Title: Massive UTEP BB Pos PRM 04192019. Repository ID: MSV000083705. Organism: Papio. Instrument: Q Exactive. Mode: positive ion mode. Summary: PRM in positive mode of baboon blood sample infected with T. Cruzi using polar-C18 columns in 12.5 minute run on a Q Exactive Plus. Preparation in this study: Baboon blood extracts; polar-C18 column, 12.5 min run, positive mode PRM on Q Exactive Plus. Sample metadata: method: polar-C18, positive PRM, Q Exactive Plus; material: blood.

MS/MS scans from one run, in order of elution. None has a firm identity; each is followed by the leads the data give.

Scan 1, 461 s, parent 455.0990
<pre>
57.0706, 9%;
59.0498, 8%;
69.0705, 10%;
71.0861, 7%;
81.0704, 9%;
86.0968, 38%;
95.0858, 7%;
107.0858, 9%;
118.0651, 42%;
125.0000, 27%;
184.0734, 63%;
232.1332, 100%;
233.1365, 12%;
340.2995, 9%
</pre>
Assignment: Likely magnesium adduct ion: MgC14H22N3O11Na+. Confidence 0.52.

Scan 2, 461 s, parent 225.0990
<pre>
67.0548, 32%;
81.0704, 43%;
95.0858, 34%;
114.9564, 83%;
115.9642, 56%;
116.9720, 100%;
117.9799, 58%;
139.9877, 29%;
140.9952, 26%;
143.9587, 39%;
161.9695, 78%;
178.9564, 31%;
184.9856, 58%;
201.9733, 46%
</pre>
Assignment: Likely inorganic or metal-containing ion. A better scan would help confirm this. Confidence 0.78.

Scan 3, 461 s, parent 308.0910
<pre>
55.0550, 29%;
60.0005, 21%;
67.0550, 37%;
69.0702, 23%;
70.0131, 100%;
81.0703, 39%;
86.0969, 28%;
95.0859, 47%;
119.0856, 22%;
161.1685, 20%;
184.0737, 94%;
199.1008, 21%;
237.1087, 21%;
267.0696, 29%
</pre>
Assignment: Fragments with one fitting formula: 95.0859 C7H11+, 86.0969 C5H12N+, 81.0703 C6H9+, 69.0702 C5H9+, 67.0550 C5H7+, 55.0550 C4H7+. No formula scored well. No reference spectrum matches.

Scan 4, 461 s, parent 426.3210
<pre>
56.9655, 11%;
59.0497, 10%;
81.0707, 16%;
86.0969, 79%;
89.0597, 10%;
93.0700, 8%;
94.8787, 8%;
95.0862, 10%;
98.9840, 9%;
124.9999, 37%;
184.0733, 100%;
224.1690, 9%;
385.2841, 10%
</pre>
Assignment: Fragments with one fitting formula: 95.0862 C7H11+, 93.0700 C7H9+, 89.0597 C4H9O2+, 86.0969 C5H12N+, 81.0707 C6H9+, 59.0497 C3H7O+. No formula scored well. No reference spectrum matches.

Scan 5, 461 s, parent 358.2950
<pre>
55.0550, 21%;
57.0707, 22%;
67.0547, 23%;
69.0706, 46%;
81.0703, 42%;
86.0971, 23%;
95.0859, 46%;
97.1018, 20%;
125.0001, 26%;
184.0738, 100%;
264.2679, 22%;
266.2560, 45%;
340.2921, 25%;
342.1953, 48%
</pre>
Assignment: Fragments with one fitting formula: 97.1018 C7H13+, 95.0859 C7H11+, 86.0971 C5H12N+, 81.0703 C6H9+, 69.0706 C5H9+, 67.0547 C5H7+, 57.0707 C4H9+, 55.0550 C4H7+. No formula scored well. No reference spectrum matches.

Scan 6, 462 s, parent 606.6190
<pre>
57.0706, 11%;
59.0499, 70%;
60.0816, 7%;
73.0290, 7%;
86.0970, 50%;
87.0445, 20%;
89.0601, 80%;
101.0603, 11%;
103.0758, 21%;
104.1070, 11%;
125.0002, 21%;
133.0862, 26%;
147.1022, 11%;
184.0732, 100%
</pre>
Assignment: Fragments with one fitting formula: 104.1070 C5H14NO+, 89.0601 C4H9O2+, 87.0445 C4H7O2+, 86.0970 C5H12N+, 73.0290 C3H5O2+, 60.0816 C3H10N+, 59.0499 C3H7O+, 57.0706 C4H9+. Often a marker: 89.0601 (polyethylene glycol unit); isomers are possible. No formula scored well. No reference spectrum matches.

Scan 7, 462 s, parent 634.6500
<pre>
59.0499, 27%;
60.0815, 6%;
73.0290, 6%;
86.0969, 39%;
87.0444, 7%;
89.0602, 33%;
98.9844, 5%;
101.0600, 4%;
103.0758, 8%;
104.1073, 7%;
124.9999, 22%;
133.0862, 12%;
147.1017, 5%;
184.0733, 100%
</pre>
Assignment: Fragments with one fitting formula: 104.1073 C5H14NO+, 89.0602 C4H9O2+, 87.0444 C4H7O2+, 86.0969 C5H12N+, 73.0290 C3H5O2+, 60.0815 C3H10N+, 59.0499 C3H7O+. Often a marker: 89.0602 (polyethylene glycol unit); isomers are possible. No formula scored well. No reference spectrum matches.

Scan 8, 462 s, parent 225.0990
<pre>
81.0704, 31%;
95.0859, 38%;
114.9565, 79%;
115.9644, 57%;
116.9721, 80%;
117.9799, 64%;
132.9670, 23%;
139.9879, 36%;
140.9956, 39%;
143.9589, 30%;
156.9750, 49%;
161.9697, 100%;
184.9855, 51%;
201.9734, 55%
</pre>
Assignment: Likely inorganic or metal-containing ion. A better scan would help confirm this. Confidence 0.78.
